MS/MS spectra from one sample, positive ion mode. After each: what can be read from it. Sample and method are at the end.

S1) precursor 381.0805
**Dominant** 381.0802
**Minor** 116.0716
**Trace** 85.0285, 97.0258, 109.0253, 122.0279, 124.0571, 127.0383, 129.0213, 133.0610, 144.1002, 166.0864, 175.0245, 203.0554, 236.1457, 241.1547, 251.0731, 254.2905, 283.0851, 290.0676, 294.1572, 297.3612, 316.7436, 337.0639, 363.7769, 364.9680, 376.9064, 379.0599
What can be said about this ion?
Tentative composition C12H22KO11+. This ion alone may not settle the call. Eluted at 0.3 min.

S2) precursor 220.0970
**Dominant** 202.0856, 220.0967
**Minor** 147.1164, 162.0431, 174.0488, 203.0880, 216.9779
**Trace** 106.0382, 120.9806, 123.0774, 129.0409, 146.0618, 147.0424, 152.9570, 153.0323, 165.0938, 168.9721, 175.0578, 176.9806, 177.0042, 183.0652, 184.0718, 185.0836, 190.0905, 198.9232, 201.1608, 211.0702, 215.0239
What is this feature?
Tentative composition C12H14NO3+. (p = 0.83). Eluted at 1.5 min.
Peak formulas, by exact mass: 202.0856 C12H12NO2+ loss of H2O | 220.0967 precursor

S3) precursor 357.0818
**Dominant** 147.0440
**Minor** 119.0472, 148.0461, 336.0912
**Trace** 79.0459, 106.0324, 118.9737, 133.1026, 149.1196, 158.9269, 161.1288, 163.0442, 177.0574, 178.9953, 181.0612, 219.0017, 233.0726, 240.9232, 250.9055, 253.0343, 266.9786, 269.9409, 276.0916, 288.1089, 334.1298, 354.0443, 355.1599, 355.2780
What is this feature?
Likely Coumaroyl + C6H9O8, O=C(C=Cc1ccc(O)cc1)OC(C(=O)O)C(O)C(O)C(O)C(=O)O (C15H16O10, [M+H]+). This scan alone may not settle the call. (p = 0.75). Eluted at 1.5 min.
Possible structures for C15H16O10 [M+H]+ (probability): Coumaroyl + C6H9O8, O=C(C=Cc1ccc(O)cc1)OC(C(=O)O)C(O)C(O)C(O)C(=O)O (0.75) | not listed (0.25)
Peak formulas, by exact mass: 147.0440 C9H7O2+ coumaroyl acylium

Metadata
Source: Citrus sinensis
MS platform: maXis 4G
Preparation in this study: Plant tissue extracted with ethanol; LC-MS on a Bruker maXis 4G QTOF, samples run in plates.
Health: Sick
Strain: Parson Brown
Hlb disease rating: 3
Genotype: rootstock: Sour Orange
Material: Roots
Dataset: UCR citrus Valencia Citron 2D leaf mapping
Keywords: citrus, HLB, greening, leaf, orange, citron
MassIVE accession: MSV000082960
